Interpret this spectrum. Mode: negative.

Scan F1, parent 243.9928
strong (>30%): 164.0353 [C8H6NO3- loss of SO3] 243.9924 [C8H6NO6S- precursor]
Interpretation: Ion C8H6NO6S-, likely [M-H]- of C8H7NO6S; structure open. Confidence 0.84. Energy setting: 20.

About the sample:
Study organism: Homo sapiens
Dataset: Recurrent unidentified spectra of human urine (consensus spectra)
